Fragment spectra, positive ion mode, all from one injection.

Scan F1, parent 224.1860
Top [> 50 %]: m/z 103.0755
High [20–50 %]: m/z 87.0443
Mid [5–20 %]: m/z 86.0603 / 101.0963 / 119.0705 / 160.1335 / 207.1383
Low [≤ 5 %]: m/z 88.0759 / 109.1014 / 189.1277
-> Unknown. Eluted at 7.2 min.

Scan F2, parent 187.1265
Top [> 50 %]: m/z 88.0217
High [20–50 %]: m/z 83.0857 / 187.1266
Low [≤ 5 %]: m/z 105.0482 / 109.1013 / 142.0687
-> Fragments with one fitting formula: 83.0857 C6H11+. Eluted at 7.3 min.

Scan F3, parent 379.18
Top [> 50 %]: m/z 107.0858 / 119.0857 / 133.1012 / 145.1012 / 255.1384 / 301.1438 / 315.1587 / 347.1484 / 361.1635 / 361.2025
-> Reads as calcium adduct ion (CaC16H34NO4Cl+). Eluted at 7.3 min.

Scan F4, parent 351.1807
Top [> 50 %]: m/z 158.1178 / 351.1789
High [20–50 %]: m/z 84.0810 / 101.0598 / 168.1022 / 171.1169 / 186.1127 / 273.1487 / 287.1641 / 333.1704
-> Fragments with one fitting formula: 171.1169 C13H15+, 158.1178 C8H16NO2+, 101.0598 C5H9O2+, 84.0810 C5H10N+. Often a marker: 84.0810 (lysine or pipecolate immonium); isomers are possible. Eluted at 7.2 min.

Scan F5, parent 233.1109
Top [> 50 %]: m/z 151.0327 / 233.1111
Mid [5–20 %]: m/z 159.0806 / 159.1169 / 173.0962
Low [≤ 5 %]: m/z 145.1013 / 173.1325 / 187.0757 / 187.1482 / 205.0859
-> Fragments with one fitting formula: 173.1325 C13H17+, 159.1169 C12H15+, 145.1013 C11H13+. Eluted at 7.1 min.

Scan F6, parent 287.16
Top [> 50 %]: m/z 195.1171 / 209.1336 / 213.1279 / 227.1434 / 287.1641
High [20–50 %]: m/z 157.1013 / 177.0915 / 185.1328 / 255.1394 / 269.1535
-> Not annotated. Eluted at 7.2 min.

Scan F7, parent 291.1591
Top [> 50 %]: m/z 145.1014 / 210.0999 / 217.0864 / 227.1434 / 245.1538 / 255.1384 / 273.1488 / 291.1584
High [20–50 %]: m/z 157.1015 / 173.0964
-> Fragments with one fitting formula: 157.1015 C12H13+, 145.1014 C11H13+. Eluted at 7.2 min.

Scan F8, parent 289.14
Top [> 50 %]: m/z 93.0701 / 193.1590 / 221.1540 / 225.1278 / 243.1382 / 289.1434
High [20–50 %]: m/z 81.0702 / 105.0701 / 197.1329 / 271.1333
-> Fragments with one fitting formula: 105.0701 C8H9+, 93.0701 C7H9+, 81.0702 C6H9+. Eluted at 7.2 min.

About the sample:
Source given for the study: environmental samples
Mass spectrometer: Q Exactive
Study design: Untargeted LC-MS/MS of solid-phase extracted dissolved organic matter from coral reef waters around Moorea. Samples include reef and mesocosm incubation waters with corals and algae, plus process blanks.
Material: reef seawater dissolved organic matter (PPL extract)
Extract: solid-phase extraction (PPL)
Setting: coral reef, Moorea
Data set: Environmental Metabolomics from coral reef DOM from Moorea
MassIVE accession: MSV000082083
